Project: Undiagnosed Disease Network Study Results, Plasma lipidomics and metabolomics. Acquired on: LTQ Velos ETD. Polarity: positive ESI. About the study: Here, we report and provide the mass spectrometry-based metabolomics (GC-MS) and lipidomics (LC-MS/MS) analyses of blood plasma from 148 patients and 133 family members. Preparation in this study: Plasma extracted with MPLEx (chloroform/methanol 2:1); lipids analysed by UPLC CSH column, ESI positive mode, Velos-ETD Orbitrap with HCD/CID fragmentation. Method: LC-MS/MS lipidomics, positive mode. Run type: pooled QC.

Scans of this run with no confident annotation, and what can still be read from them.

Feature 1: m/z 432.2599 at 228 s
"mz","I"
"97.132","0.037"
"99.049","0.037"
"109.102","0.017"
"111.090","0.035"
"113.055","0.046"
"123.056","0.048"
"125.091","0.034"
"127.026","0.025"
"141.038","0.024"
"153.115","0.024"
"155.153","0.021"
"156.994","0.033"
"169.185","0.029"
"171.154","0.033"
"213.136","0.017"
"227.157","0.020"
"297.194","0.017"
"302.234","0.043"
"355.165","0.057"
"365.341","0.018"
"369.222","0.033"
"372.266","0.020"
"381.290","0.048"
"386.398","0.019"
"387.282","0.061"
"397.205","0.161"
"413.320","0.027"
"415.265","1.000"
Ion formula probably C21H38NO8+. This scan alone may not settle the call. Some main peaks are unassigned, so the spectrum may be mixed.

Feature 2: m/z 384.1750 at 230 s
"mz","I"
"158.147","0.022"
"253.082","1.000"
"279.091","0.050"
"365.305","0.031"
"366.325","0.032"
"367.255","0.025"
The ion is C21H26N3O2S+. This scan alone may not settle the call.

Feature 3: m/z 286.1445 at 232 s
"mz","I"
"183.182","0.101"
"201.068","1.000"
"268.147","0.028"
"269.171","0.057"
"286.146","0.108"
Ion formula probably C17H20NO3+. This scan alone may not settle the call.

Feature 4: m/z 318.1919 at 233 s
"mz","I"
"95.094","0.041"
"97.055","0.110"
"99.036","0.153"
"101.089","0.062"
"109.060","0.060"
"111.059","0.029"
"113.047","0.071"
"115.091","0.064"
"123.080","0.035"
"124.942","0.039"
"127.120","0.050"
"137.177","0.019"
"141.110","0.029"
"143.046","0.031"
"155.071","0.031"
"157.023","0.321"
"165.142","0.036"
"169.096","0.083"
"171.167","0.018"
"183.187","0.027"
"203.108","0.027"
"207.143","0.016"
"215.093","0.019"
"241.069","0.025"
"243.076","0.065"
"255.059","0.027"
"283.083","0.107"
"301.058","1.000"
The ion is C15H28NO6+. This scan alone may not settle the call. Some main peaks are unassigned, so the spectrum may be mixed.

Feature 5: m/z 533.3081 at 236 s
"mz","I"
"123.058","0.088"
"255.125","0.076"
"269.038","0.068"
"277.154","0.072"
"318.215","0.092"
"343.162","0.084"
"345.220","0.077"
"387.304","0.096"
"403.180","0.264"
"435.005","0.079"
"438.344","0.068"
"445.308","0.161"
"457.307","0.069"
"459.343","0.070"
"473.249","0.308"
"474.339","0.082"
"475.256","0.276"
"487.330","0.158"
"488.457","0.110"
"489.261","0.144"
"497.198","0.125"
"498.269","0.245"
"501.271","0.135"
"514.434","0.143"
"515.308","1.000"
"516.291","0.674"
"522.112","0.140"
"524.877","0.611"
Ion formula probably C25H45N2O10+. Another ion of the same compound would help confirm this. Some main peaks are unassigned, so the spectrum may be mixed.

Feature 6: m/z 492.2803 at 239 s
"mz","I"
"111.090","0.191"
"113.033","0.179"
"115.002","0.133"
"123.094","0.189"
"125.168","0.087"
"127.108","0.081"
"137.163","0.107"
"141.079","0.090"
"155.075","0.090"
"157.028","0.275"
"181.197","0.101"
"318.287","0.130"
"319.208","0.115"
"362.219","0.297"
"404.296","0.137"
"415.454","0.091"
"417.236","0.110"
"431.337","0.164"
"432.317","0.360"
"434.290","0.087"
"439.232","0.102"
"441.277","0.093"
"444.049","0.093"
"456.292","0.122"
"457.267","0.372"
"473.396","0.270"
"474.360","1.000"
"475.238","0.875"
The ion is C23H42NO10+. This scan alone may not settle the call.

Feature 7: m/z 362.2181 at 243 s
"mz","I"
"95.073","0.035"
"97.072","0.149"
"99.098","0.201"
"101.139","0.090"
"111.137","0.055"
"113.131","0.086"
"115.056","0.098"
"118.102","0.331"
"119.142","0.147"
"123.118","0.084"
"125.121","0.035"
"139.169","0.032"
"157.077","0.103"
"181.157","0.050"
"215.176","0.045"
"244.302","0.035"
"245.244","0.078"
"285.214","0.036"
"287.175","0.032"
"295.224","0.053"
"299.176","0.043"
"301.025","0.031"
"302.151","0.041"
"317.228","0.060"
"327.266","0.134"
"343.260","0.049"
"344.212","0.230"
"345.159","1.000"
The ion is C17H32NO7+. This scan alone may not settle the call. Some main peaks are unassigned, so the spectrum may be mixed.

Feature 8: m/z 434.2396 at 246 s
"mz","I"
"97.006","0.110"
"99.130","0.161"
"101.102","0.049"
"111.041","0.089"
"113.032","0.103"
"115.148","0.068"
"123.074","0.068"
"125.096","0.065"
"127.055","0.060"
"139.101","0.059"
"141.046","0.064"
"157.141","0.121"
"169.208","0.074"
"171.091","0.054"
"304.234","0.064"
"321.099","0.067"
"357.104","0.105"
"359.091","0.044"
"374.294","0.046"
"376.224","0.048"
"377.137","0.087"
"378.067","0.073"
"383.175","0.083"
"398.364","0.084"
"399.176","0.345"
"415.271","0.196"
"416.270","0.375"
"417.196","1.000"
Ion formula probably C20H36NO9+. This scan alone may not settle the call.

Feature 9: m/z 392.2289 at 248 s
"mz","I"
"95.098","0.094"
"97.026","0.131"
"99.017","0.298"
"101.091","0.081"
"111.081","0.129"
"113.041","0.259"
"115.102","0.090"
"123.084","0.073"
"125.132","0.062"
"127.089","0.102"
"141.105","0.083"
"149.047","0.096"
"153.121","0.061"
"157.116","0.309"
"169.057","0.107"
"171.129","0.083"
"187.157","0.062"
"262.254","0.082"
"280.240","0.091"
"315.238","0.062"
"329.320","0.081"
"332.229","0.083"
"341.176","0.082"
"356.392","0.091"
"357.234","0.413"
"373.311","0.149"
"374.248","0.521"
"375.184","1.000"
Ion formula probably C18H34NO8+. This scan alone may not settle the call. Some main peaks are unassigned, so the spectrum may be mixed.

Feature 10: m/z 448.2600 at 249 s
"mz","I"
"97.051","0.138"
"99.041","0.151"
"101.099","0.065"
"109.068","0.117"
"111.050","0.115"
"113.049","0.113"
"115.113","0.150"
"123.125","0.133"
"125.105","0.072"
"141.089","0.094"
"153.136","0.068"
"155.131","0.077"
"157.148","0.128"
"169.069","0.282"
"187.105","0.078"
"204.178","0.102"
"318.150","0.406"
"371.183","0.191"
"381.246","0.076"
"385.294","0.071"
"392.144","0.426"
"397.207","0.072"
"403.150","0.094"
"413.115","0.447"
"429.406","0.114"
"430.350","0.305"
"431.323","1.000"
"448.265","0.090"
Low-mass fragments fit 115.113 C7H15O+, 97.051 C3H5N4+.

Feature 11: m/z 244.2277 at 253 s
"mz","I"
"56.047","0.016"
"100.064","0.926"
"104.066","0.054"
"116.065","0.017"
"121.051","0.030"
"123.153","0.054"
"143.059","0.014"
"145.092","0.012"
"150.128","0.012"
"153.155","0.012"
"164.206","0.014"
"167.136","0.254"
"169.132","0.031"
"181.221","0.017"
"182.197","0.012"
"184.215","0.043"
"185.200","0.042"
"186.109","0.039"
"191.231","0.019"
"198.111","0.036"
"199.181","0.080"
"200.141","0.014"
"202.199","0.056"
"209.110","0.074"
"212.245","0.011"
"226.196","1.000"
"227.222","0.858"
Ion formula probably C14H30NO2+. Some main peaks are unassigned, so the spectrum may be mixed.

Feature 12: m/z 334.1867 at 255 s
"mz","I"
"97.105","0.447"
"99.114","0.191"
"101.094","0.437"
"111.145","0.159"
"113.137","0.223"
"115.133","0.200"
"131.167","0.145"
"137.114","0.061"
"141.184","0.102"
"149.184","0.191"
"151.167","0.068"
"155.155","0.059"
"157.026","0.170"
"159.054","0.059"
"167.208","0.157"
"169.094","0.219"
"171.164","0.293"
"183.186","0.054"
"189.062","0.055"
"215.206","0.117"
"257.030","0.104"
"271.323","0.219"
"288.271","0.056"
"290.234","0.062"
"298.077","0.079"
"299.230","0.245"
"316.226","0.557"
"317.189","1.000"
The ion is C15H28NO7+. This scan alone may not settle the call. Some main peaks are unassigned, so the spectrum may be mixed.

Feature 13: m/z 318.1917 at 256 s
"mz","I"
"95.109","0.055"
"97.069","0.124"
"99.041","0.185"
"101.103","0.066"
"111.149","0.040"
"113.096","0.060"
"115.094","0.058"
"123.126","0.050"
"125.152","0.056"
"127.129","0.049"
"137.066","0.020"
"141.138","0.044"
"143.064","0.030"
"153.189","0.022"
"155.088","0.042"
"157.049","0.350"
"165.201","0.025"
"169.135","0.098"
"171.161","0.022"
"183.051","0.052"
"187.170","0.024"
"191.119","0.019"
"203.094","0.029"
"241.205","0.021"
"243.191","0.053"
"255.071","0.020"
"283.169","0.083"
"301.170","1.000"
The ion is C15H28NO6+. This scan alone may not settle the call. Some main peaks are unassigned, so the spectrum may be mixed.

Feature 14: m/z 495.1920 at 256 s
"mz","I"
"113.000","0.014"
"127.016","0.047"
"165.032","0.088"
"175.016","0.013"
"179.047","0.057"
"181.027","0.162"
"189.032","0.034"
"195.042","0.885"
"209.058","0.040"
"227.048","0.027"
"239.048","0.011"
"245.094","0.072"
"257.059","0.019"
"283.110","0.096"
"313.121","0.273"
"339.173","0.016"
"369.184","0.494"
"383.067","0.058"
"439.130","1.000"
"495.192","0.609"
Neutral losses: C4H8 to 439.130. Tentative formulas, best first: C21H37O9P2+, score 0.75. Top candidate: [M+H]+ of C21H36O9P2. If C21H37O9P2+: fragment formulas: 439.130 C17H29O9P2+, 383.067 C13H21O9P2+, 369.184 C19H30O5P+, 313.121 C15H22O5P+, 283.110 C14H20O4P+, 245.094 C11H18O4P+, 195.042 C6H12O5P+, 181.027 C5H10O5P+, 179.047 C6H12O4P+, 165.032 C5H10O4P+, 127.016 C2H8O4P+.

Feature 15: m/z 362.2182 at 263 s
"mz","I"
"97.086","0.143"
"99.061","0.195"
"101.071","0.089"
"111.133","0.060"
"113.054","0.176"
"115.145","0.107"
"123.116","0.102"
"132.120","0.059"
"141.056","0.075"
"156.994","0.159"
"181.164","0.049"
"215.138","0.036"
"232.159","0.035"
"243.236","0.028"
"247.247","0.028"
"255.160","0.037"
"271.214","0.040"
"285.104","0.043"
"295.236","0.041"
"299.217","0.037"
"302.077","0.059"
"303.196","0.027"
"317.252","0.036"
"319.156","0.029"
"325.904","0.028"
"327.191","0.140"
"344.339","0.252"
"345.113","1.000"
The ion is C17H32NO7+. This scan alone may not settle the call. Some main peaks are unassigned, so the spectrum may be mixed.
